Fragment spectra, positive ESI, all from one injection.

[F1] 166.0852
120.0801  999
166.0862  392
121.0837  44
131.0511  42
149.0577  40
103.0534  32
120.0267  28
The ion is C9H12NO2+. Estimated probability 0.92. It comes off at 33 s.
Candidates, with the chance of each: 0.30 Cinnamic acid, O=C(O)C=Cc1ccccc1 as [M+NH4]+ | 0.08 Phenylalanine, NC(Cc1ccccc1)C(=O)O as [M+H]+ | 0.62 none of these
Peak formulas, by exact mass: m/z 120.0801 C8H10N+ (CH2O2 lost) | m/z 166.0862 precursor

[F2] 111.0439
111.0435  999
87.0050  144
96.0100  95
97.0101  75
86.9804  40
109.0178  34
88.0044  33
Best ion formula, uncertain: C6H7O2+. A better scan would help confirm this. It comes off at 40 s.

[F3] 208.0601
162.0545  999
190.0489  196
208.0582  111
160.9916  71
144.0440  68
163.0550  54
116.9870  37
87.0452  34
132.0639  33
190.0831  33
C10H10NO4+; most likely C10H9NO4 as [M+H]+. No structure assigned. A better scan would help confirm this. Estimated probability 0.92. It comes off at 41 s.
Peak formulas, by exact mass: m/z 144.0440 C9H6NO+ (CH2O2 + H2O lost) | m/z 162.0545 C9H8NO2+ (CH2O2 lost) | m/z 190.0489 C10H8NO3+ (H2O lost) | m/z 208.0582 precursor

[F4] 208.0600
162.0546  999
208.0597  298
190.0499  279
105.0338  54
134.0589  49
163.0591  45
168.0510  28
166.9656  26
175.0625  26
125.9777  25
C10H10NO4+; most likely C10H9NO4 as [M+H]+. No structure assigned. A better scan would help confirm this. Estimated probability 0.88. It comes off at 41 s.
Peak formulas, by exact mass: m/z 105.0338 C7H5O+ | m/z 134.0589 C8H8NO+ (C2H2O3 lost) | m/z 162.0546 C9H8NO2+ (CH2O2 lost) | m/z 190.0499 C10H8NO3+ (H2O lost) | m/z 208.0597 precursor

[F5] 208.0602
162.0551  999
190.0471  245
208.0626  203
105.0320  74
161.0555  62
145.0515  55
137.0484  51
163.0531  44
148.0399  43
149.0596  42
C10H10NO4+; most likely C10H9NO4 as [M+H]+. No structure assigned. A better scan would help confirm this. Estimated probability 0.88. It comes off at 42 s.
Peak formulas, by exact mass: m/z 149.0596 C9H9O2+ (CHNO2 lost) | m/z 162.0551 C9H8NO2+ (CH2O2 lost)

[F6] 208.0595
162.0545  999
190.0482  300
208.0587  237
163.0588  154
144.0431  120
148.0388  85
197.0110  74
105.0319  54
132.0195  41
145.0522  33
C10H10NO4+; most likely C10H9NO4 as [M+H]+. No structure assigned. A better scan would help confirm this. Estimated probability 0.89. It comes off at 44 s.
Peak formulas, by exact mass: m/z 144.0431 C9H6NO+ (CH2O2 + H2O lost) | m/z 148.0388 C8H6NO2+ (C2H4O2 lost) | m/z 162.0545 C9H8NO2+ (CH2O2 lost) | m/z 208.0587 precursor

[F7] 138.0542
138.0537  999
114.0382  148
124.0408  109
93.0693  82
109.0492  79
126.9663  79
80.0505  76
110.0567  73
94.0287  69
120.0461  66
Best ion formula, uncertain: C7H8NO2+. A better scan would help confirm this. It comes off at 45 s.

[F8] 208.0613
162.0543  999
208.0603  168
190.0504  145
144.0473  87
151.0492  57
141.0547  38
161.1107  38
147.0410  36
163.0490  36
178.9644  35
Best ion formula, uncertain: C10H10NO4+. A better scan would help confirm this. Estimated probability 0.73. It comes off at 46 s.
Candidates for C10H9NO4 [M+H]+, with the chance of each: 0.05 2-(6-hydroxy-2-oxo-1,3-dihydroindol-3-yl)acetic acid, O=C(O)CC1C(=O)Nc2cc(O)ccc21 | 0.05 2-(7-hydroxy-2-oxo-1,3-dihydroindol-3-yl)acetic acid, O=C(O)CC1C(=O)Nc2c(O)cccc21 | 0.03 2-(5-hydroxy-2-oxo-1,3-dihydroindol-3-yl)acetic acid, O=C(O)CC1C(=O)Nc2ccc(O)cc21 (in silico) | 0.87 none of these
Peak formulas, by exact mass: m/z 162.0543 C9H8NO2+ (CH2O2 lost) | m/z 208.0603 precursor

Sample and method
Source: Homo sapiens
Acquired on: maXis
Preparation in this study: Fecal extraction by standard SOP; Dionex UHPLC with Kinetex C18 column (50x2.1 mm), water/acetonitrile with 0.1% formic acid gradient, 13 min; Bruker maXis Impact HD qTOF, m/z 80-2000, data-dependent MS/MS.
This injection: material: feces
Study: Danone fermentation study
